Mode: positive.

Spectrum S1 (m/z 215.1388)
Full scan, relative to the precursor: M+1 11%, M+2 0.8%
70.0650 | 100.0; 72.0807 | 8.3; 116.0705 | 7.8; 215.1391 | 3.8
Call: [M+H]+ of C10H18N2O3; probably H-Pro-Val-OH, CC(C)C(NC(=O)C1CCCN1)C(=O)O or a near isomer. Likely class: Carboxylic acids and derivatives. Eluted at 323 s. CE 50.
Assigned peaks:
  m/z 215.1391 C10H19N2O3+ (precursor)
  m/z 116.0705 C5H10NO2+ loss of C5H9NO
  m/z 72.0807 C4H10N+
  m/z 70.0650 C4H8N+
Chance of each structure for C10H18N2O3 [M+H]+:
  H-Pro-Val-OH, CC(C)C(NC(=O)C1CCCN1)C(=O)O, p=0.78
  something else, p=0.22

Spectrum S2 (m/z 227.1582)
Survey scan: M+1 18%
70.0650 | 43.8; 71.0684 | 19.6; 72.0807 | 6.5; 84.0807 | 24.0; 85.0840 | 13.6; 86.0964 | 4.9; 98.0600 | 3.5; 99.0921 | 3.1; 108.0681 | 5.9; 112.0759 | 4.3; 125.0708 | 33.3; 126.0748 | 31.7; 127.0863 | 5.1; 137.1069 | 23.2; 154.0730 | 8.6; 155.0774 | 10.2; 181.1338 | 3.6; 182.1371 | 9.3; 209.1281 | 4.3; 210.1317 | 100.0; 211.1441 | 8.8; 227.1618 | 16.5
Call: Ion formula C11H20N3O2+; adduct and structure open. The selected precursor is its M+1 isotope peak. Eluted at 324 s. CE 50.

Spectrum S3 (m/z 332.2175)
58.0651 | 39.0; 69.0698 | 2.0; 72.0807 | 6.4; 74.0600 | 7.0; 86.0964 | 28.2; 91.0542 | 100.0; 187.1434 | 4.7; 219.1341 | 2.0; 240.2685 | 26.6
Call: Likely formula C15H29N3O5 ([M+H]+, ion C15H30N3O5+). This scan alone may not settle the call. The spectrum may be mixed. Eluted at 324 s. CE 50.
Assigned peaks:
  m/z 187.1434 C9H19N2O2+
  m/z 91.0542 C7H7+
  m/z 86.0964 C5H12N+
  m/z 74.0600 C3H8NO+
  m/z 72.0807 C4H10N+
  m/z 58.0651 C3H8N+
Chance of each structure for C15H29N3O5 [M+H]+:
  Ile-Thr-Val, CCC(C)C(N)C(=O)NC(C(=O)NC(C(=O)O)C(C)C)C(C)O, p=0.45
  Leu-Thr-Val, CC(C)CC(N)C(=O)NC(C(=O)NC(C(=O)O)C(C)C)C(C)O, p=0.07
  something else, p=0.48

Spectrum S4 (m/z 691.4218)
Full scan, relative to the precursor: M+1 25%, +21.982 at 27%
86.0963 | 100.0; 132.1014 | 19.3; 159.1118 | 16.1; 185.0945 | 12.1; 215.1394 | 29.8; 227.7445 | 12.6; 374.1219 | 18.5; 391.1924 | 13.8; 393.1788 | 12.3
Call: By mass alone: 132.1014 C6H14NO2+, 86.0963 C5H12N+. Commonly read as 86.0963 (leucine or isoleucine immonium), though other structures fit. Eluted at 324 s. CE 50.

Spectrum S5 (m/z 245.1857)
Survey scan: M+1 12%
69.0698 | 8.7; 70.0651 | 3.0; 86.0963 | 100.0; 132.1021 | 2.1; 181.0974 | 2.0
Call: Tentatively H-Leu-Ile-OH, CCC(C)C(NC(=O)C(N)CC(C)C)C(=O)O or a related isomer (C12H24N2O3, [M+H]+). Likely class: Carboxylic acids and derivatives. Eluted at 325 s. CE 50.
Assigned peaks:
  m/z 86.0963 C5H12N+
  m/z 69.0698 C5H9+

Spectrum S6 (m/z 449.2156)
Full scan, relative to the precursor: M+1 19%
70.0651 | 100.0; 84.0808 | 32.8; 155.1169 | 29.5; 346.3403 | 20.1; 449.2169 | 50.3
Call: Likely formula C20H34N4O5 ([M+K]+, ion C20H34KN4O5+). Another ion of the same compound would help confirm this. Eluted at 325 s. CE 50.
Assigned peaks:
  m/z 449.2169 C20H34KN4O5+ (precursor)
  m/z 155.1169 C8H15N2O+
  m/z 84.0808 C5H10N+
  m/z 70.0651 C4H8N+

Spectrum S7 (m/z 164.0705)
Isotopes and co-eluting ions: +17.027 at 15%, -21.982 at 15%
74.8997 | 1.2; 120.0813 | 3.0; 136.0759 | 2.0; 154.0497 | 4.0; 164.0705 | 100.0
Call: Likely formula C9H9NO2 ([M+H]+, ion C9H10NO2+). Eluted at 325 s. CE 50.

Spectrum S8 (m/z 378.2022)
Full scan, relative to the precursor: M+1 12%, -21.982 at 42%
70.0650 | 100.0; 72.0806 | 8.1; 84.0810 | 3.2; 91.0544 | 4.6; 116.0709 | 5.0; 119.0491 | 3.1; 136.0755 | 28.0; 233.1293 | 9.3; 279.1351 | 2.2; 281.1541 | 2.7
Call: Tentatively Pro-Tyr-Val, CC(C)C(NC(=O)C(Cc1ccc(O)cc1)NC(=O)C1CCCN1)C(=O)O or a related isomer (C19H27N3O5, [M+H]+). Eluted at 325 s. CE 50.
Assigned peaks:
  m/z 136.0755 C8H10NO+
  m/z 116.0709 C5H10NO2+
  m/z 91.0544 C7H7+
  m/z 72.0806 C4H10N+
  m/z 70.0650 C4H8N+
Chance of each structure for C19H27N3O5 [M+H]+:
  Pro-Tyr-Val, CC(C)C(NC(=O)C(Cc1ccc(O)cc1)NC(=O)C1CCCN1)C(=O)O, p=0.20
  Val-Tyr-Pro, CC(C)C(N)C(=O)NC(Cc1ccc(O)cc1)C(=O)N1CCCC1C(=O)O, p=0.07
  Tyr-Val-Pro, CC(C)C(NC(=O)C(N)Cc1ccc(O)cc1)C(=O)N1CCCC1C(=O)O, p=0.06
  something else, p=0.67

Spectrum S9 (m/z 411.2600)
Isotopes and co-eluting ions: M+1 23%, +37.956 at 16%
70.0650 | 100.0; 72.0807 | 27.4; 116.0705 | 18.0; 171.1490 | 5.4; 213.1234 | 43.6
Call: Tentatively CC(C)C(N)C(=O)NC(C(=O)N1CCCC1C(=O)N1CCCC1C(=O)O)C(C)C or a related isomer (C20H34N4O5, [M+H]+). Likely class: Polypeptides. Eluted at 325 s. CE 50.
Assigned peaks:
  m/z 213.1234 C10H17N2O3+
  m/z 171.1490 C9H19N2O+
  m/z 116.0705 C5H10NO2+
  m/z 72.0807 C4H10N+
  m/z 70.0650 C4H8N+
Chance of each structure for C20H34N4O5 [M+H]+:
  CC(C)C(N)C(=O)NC(C(=O)N1CCCC1C(=O)N1CCCC1C(=O)O)C(C)C, p=0.56
  something else, p=0.44

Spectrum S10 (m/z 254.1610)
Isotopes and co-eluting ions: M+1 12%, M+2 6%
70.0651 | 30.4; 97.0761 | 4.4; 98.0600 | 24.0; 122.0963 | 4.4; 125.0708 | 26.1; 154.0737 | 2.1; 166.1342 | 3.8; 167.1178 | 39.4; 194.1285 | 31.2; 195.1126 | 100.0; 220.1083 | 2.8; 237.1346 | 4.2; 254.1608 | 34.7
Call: Tentatively Verpacamide A, NC(N)=NCCCC1NC(=O)C2CCCN2C1=O or a related isomer (C11H19N5O2, [M+H]+). Likely class: Carboxylic acids and derivatives. Eluted at 326 s. CE 50.
Assigned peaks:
  m/z 254.1608 C11H20N5O2+ (precursor)
  m/z 237.1346 C11H17N4O2+ loss of NH3
  m/z 195.1126 C10H15N2O2+ loss of CH5N3
  m/z 194.1285 C10H16N3O+ loss of CH4N2O
  m/z 167.1178 C9H15N2O+ loss of C2H5N3O
  m/z 125.0708 C6H9N2O+
  m/z 122.0963 C8H12N+
  m/z 98.0600 C5H8NO+
  m/z 97.0761 C5H9N2+
  m/z 70.0651 C4H8N+
Chance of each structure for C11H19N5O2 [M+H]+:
  Verpacamide A, NC(N)=NCCCC1NC(=O)C2CCCN2C1=O, p=0.59
  something else, p=0.41

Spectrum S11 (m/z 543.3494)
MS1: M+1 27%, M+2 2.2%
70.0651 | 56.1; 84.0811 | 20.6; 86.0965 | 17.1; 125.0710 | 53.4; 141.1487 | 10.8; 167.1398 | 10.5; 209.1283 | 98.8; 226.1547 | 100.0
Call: By mass alone: 125.0710 C6H9N2O+, 86.0965 C5H12N+, 84.0811 C5H10N+, 70.0651 C4H8N+. Commonly read as 86.0965 (leucine or isoleucine immonium), 84.0811 (lysine or pipecolate immonium), 70.0651 (proline immonium), though other structures fit. Formula candidates: C25H47N6O7+ (87% of fragment height). Eluted at 326 s. CE 50.

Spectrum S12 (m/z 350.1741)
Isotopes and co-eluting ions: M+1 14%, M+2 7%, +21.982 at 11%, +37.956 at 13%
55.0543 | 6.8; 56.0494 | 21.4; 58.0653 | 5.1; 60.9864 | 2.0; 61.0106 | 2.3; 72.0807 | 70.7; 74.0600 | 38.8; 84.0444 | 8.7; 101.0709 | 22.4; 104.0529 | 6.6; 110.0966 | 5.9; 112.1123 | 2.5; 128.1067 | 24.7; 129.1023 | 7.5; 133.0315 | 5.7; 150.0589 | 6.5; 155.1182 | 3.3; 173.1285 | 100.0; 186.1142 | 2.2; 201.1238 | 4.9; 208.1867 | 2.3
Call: Tentatively Thr-Val-Met, CSCCC(NC(=O)C(NC(=O)C(N)C(C)O)C(C)C)C(=O)O or a related isomer (C14H27N3O5S, [M+H]+). Likely class: Carboxylic acids and derivatives. Eluted at 327 s. CE 50.
Assigned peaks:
  m/z 201.1238 C9H17N2O3+
  m/z 173.1285 C8H17N2O2+
  m/z 150.0589 C5H12NO2S+
  m/z 133.0315 C5H9O2S+
  m/z 129.1023 C6H13N2O+
  m/z 128.1067 C7H14NO+
  m/z 110.0966 C7H12N+
  m/z 104.0529 C4H10NS+
  m/z 101.0709 C4H9N2O+
  m/z 84.0444 C4H6NO+
  m/z 74.0600 C3H8NO+
  m/z 72.0807 C4H10N+
  m/z 58.0653 C3H8N+
  m/z 56.0494 C3H6N+
  m/z 55.0543 C4H7+
Chance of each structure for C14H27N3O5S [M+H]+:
  Thr-Val-Met, CSCCC(NC(=O)C(NC(=O)C(N)C(C)O)C(C)C)C(=O)O, p=0.68
  Val-Thr-Met, CSCCC(NC(=O)C(NC(=O)C(N)C(C)C)C(C)O)C(=O)O, p=0.05
  something else, p=0.27

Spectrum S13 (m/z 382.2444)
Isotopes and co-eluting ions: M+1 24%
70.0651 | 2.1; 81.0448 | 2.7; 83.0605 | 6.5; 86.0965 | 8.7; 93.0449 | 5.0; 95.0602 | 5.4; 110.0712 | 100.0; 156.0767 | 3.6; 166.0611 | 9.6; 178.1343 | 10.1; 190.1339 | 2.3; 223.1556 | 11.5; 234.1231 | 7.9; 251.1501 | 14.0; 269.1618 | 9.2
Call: Tentatively CCC(C)C(N)C(=O)NC(Cc1cnc[nH]1)C(=O)NC(CC(C)C)C(=O)O or a related isomer (C18H31N5O4, [M+H]+). Likely class: Polypeptides. Eluted at 327 s. CE 50.
Assigned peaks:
  m/z 251.1501 C12H19N4O2+
  m/z 234.1231 C12H16N3O2+
  m/z 223.1556 C11H19N4O+
  m/z 178.1343 C10H16N3+
  m/z 166.0611 C7H8N3O2+
  m/z 110.0712 C5H8N3+
  m/z 95.0602 C5H7N2+
  m/z 93.0449 C5H5N2+
  m/z 86.0965 C5H12N+
  m/z 83.0605 C4H7N2+
Chance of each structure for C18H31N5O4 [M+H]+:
  CC(C)CC(N)C(=O)NC(Cc1cnc[nH]1)C(=O)NC(CC(C)C)C(=O)O, p=0.15
  CCC(C)C(NC(=O)C(Cc1cnc[nH]1)NC(=O)C(N)CC(C)C)C(=O)O, p=0.09
  CCC(C)C(N)C(=O)NC(Cc1cnc[nH]1)C(=O)NC(CC(C)C)C(=O)O, p=0.05
  CCC(C)C(N)C(=O)NC(Cc1cnc[nH]1)C(=O)NC(C(=O)O)C(C)CC, p=0.04
  something else, p=0.67

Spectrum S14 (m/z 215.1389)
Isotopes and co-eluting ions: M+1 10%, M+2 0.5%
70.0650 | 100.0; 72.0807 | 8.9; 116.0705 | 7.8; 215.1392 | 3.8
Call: [M+H]+ of C10H18N2O3; probably H-Pro-Val-OH, CC(C)C(NC(=O)C1CCCN1)C(=O)O or a near isomer. Likely class: Carboxylic acids and derivatives. Eluted at 328 s. CE 50.
Assigned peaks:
  m/z 215.1392 C10H19N2O3+ (precursor)
  m/z 116.0705 C5H10NO2+ loss of C5H9NO
  m/z 72.0807 C4H10N+
  m/z 70.0650 C4H8N+
Chance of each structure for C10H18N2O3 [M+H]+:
  H-Pro-Val-OH, CC(C)C(NC(=O)C1CCCN1)C(=O)O, p=0.78
  something else, p=0.22

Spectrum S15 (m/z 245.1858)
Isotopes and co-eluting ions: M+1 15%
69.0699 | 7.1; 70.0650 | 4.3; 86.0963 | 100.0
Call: Tentatively H-Leu-Ile-OH, CCC(C)C(NC(=O)C(N)CC(C)C)C(=O)O or a related isomer (C12H24N2O3, [M+H]+). Likely class: Carboxylic acids and derivatives. Eluted at 329 s. CE 50.
Assigned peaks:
  m/z 86.0963 C5H12N+
  m/z 70.0650 C4H8N+
  m/z 69.0699 C5H9+

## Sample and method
Organism or sample type: Escherichia coli
Mass spectrometer: Thermo Orbitrap Exploris 240
Dose: 4x MIC
Strain: clinical isolate
Material: culture supernatant
Time: 0 h
Data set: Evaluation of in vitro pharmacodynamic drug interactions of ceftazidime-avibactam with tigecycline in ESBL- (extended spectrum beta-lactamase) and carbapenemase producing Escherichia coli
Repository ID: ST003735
